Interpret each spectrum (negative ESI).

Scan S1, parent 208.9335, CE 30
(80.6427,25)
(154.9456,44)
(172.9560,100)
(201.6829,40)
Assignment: Likely formula C7H5Cl3O ([M-H]-, ion C7H4Cl3O-). This scan alone may not settle the call. tR 152 s.
Fragment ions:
  172.9560 C7H3Cl2O- (HCl lost)

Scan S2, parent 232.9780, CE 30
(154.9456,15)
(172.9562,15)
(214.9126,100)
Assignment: Likely inorganic or metal-containing ion. The spectrum may be mixed. tR 148 s.

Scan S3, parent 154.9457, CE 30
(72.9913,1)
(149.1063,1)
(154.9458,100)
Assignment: Best ion formula, uncertain: C7HCl2-. Possibly formed in the source. tR 152 s.

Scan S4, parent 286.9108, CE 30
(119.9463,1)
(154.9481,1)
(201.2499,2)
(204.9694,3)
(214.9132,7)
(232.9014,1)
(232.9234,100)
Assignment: Tentative formulas, best first: C10H5BrClO3- 0.55. The first would be C10H6BrClO3 as [M-H]-. tR 149 s.

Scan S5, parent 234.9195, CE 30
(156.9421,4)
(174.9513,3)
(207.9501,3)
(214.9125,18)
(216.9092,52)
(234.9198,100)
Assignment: Losses from the precursor: H2O to 216.9092, HF to 214.9125. tR 151 s.

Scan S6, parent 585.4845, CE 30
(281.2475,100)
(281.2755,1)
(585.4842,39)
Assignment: [M+Na-2H]- of C36H68O4; probably FAHFA 36:1, CCCCCCCCC=CCCCCCCCC(=O)OC(CCCCCCCCC)CCCCCCCC(=O)O or a near isomer. Another ion of the same compound would help confirm this. tR 154 s.
Fragment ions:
  585.4842 C36H66NaO4- precursor
  281.2475 C18H33O2-

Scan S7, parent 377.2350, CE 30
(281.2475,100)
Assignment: Best ion formula, uncertain: C19H37O5S-. This scan alone may not settle the call. tR 152 s.
Candidates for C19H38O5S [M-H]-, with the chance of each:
  1-methoxy-1-oxooctadecane-2-sulfonic acid, CCCCCCCCCCCCCCCCC(C(=O)OC)S(=O)(=O)O: 15%
  18-methoxy-18-oxooctadecane-9-sulfonic acid, CCCCCCCCC(CCCCCCCCC(=O)OC)S(=O)(=O)O: 4%
  something else: 81%
Fragment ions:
  281.2475 C18H33O2- (CH4O3S lost)

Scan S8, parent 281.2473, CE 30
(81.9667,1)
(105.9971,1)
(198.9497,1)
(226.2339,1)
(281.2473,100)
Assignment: Best ion formula, uncertain: C18H33O2-. tR 149 s.

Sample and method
Sample origin: Homo sapiens
MS platform: Thermo Q Exactive Plus Orbitrap
Material: jejunum lumen supernatant
Time: time point 5
Method: CSH, negative mode
Run details: factor: Time point 5
Study: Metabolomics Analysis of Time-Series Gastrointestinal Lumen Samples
